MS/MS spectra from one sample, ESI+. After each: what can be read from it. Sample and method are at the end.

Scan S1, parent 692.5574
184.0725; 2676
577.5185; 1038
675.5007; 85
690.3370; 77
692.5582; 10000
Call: Peaks explained: 577.5185 C37H69O4+, 184.0725 C5H15NO4P+. Likely the lipid PC O-30:0 (C38H78NO7P, [M+H]+). (p = 0.82). Observed at 6.4 min.

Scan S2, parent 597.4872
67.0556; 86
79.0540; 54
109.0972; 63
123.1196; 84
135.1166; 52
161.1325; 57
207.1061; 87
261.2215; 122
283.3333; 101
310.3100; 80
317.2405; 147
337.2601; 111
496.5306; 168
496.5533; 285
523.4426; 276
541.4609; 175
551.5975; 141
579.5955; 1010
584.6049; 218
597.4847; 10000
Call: Low-mass fragments fit 161.1325 C12H17+, 135.1166 C10H15+, 79.0540 C6H7+. Observed at 10.1 min.

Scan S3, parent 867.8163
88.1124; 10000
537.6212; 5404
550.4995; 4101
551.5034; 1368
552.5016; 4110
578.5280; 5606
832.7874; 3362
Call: Ion formula probably C54H108NO6+. The selected precursor is its M+1 isotope peak. (p = 0.69). Observed at 10.3 min.

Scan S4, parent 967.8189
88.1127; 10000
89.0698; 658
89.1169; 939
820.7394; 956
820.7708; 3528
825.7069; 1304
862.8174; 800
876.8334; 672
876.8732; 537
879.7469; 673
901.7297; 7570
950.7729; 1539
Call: Low-mass fragments fit 89.0698 C3H9N2O+, 88.1127 C5H14N+. Observed at 10.1 min.

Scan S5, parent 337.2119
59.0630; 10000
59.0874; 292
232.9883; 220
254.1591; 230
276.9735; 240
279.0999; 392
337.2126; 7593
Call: Ion formula probably C18H29N2O4+. This ion alone may not settle the call. Much of the strong signal is not assigned to this ion. Observed at 11.7 min.

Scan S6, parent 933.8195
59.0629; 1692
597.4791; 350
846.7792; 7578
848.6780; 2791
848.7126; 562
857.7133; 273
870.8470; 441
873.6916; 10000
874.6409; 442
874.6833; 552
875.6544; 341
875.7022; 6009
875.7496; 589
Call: Ion formula probably C57H109N2O7+. This ion alone may not settle the call. Observed at 9.8 min.

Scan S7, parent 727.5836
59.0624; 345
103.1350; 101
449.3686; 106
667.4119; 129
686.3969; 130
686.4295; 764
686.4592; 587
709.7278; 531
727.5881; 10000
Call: Ion formula probably C44H80NaO6+. This ion alone may not settle the call. Observed at 9.2 min.

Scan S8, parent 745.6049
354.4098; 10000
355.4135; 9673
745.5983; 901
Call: Ion formula probably C45H81N2O6+. This ion alone may not settle the call. (p = 0.66). Observed at 8.3 min.

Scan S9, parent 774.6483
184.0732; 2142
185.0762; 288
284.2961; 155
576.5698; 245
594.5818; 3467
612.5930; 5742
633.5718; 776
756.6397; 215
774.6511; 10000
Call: Losses from the precursor: C6H10O5 to 612.5930, C6H12O6 to 594.5818. Observed at 7.4 min.

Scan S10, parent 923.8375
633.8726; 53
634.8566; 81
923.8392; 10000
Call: The ion is C59H112NaO5+. This ion alone may not settle the call. Observed at 11.5 min.

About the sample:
Organism or sample type: Mus musculus
Time: 16 weeks of age
Strain: C57BL/6
Treatment: high-fat diet
Material: dorsal root ganglia
Project: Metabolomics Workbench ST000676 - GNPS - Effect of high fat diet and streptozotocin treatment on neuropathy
